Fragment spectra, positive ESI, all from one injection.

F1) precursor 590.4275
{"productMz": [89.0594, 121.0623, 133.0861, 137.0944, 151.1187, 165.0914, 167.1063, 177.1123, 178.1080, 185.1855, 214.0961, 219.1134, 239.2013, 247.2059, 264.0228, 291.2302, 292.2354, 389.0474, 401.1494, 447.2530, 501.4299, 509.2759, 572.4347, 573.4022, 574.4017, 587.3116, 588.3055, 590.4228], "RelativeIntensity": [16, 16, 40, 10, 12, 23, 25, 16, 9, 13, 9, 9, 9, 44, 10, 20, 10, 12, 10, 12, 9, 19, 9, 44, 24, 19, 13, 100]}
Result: Ion formula probably C31H60NO9+. RT = 8.7 min

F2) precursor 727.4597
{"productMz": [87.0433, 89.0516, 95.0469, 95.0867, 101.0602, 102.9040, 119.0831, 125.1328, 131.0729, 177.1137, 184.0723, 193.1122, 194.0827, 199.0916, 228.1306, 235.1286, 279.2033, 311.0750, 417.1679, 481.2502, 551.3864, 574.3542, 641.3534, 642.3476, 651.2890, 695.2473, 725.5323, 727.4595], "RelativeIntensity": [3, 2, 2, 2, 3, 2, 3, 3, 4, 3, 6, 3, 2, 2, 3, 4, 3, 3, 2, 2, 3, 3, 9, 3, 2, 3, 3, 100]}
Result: Low-mass fragments fit 125.1328 C9H17+, 101.0602 C5H9O2+, 87.0433 C4H7O2+. RT = 8.7 min

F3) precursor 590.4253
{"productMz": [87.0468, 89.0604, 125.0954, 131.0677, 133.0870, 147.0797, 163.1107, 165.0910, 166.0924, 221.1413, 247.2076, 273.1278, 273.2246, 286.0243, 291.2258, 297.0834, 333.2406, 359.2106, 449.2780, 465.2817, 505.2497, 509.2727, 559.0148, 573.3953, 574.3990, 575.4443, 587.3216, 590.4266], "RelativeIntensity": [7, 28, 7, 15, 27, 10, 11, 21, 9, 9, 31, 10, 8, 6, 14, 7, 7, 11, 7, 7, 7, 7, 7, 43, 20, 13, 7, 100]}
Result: Ion formula probably C31H60NO9+. RT = 8.7 min

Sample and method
MS platform: maXis 4G
Run type: blank
Dataset: Nobel twin study blood plasma
Keywords: blood, serum, twins, NAFLD, Cirrhosis
